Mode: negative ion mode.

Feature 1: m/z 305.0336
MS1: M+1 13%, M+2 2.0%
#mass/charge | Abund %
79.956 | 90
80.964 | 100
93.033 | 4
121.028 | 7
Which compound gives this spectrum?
Ion formula probably C11H13O8S-. tR 2.9 min. Energy setting: 60.

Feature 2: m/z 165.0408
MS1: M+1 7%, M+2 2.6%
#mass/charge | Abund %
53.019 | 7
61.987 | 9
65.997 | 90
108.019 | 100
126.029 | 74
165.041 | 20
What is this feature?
Ion formula C6H5N4O2-; adduct and structure open. tR 2.9 min. Energy setting: 60.

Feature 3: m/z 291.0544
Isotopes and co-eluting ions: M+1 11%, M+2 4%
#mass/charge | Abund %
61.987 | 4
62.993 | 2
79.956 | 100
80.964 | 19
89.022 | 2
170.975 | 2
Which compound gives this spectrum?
Likely inorganic or metal-containing ion. Confidence 0.80. tR 2.9 min. Energy setting: 60.

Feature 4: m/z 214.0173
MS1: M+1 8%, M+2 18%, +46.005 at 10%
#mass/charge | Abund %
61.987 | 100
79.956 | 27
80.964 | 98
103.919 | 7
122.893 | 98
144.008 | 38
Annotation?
Likely inorganic or metal-containing ion. Confidence 0.80. tR 3.0 min. Energy setting: 60.

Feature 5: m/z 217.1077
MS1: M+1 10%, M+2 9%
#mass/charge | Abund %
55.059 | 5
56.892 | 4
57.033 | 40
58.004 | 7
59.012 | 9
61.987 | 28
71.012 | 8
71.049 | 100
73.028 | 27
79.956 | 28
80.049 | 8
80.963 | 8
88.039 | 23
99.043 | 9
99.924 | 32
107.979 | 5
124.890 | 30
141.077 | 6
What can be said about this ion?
Likely inorganic or metal-containing ion. A better scan would help confirm this. Confidence 0.78. tR 3.1 min. Energy setting: 60.

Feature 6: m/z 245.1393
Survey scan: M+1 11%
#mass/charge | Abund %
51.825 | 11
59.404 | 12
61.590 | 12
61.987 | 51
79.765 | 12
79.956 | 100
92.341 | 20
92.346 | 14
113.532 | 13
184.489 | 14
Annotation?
Ion formula probably C12H21O5-. A better scan would help confirm this. Some main peaks are unassigned, so the spectrum may be mixed. tR 3.2 min. Energy setting: 60.

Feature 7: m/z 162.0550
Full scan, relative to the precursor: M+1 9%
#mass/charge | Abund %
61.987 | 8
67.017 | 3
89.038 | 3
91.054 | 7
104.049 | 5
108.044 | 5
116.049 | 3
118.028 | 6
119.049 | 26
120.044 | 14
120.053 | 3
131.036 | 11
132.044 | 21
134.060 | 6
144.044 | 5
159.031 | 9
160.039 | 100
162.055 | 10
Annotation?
Neutral losses: CH2O to 132.044, C2H2O to 120.044, HNCO to 119.049. tR 3.3 min. Energy setting: 60.

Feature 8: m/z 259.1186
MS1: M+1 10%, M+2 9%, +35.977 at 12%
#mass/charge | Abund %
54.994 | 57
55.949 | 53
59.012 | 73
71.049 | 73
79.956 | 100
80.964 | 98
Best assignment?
Ion formula probably C12H19O6-. A better scan would help confirm this. Some main peaks are unassigned, so the spectrum may be mixed. tR 3.3 min. Energy setting: 60.

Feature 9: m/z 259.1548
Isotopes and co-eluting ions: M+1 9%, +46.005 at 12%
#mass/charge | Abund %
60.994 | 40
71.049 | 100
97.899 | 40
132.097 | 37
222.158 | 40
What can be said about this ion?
Ion formula probably C13H23O5-. Some main peaks are unassigned, so the spectrum may be mixed. tR 3.4 min. Energy setting: 60.

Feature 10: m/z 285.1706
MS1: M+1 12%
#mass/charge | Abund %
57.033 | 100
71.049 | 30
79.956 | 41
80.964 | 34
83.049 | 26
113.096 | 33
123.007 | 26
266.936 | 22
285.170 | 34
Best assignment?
Ion formula probably C15H25O5-. A better scan would help confirm this. Some main peaks are unassigned, so the spectrum may be mixed. tR 3.4 min. Energy setting: 60.

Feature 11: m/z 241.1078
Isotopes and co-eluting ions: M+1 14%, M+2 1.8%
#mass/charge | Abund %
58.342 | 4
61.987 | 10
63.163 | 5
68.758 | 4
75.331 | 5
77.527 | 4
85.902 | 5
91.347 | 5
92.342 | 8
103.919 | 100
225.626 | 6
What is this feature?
Likely inorganic or metal-containing ion. Confidence 0.80. tR 3.5 min. Energy setting: 60.

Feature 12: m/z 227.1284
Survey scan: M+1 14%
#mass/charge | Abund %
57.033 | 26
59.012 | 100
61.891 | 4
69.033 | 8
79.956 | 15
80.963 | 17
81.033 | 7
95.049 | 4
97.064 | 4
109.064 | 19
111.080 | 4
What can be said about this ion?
Ion formula probably C12H19O4-. tR 3.6 min. Energy setting: 60.

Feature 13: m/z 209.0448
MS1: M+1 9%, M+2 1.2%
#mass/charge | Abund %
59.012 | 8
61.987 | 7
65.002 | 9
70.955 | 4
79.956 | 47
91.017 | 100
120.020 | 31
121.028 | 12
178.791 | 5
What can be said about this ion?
C10H9O5-; most likely C10H10O5 as [M-H]-. No structure assigned. Some main peaks are unassigned, so the spectrum may be mixed. tR 3.6 min. Energy setting: 60.

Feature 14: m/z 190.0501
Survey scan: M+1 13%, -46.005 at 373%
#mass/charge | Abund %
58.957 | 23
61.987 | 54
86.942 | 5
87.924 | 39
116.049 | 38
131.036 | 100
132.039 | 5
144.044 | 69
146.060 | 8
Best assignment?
Ion formula C10H8NO3-; adduct and structure open. tR 3.6 min. Energy setting: 60.

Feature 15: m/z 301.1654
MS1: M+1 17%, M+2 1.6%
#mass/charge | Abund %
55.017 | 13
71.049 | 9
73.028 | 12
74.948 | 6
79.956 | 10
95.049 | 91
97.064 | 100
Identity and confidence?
C15H25O6-; most likely C15H26O6 as [M-H]-. No structure assigned. Some main peaks are unassigned, so the spectrum may be mixed. tR 3.7 min. Energy setting: 60.

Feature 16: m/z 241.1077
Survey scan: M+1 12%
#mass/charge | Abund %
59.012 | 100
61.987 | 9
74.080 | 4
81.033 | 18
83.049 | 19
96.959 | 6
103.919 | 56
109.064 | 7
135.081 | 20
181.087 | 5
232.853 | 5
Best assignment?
Likely inorganic or metal-containing ion. A better scan would help confirm this. Confidence 0.78. tR 3.7 min. Energy setting: 60.

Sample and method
Organism or sample type: Rattus norvegicus
Acquired on: Thermo Q Exactive Orbitrap
Health: CCl4-induced liver fibrosis
Time: 2 weeks
Dose: 100 mg/kg body weight
Material: feces
Run details: concentration: 100 mg/kg (body weight); chromatography: Reversed phase; ACQUITY UPLC HSS T3 (100 x 2.1mm, 1.8um)
Dataset: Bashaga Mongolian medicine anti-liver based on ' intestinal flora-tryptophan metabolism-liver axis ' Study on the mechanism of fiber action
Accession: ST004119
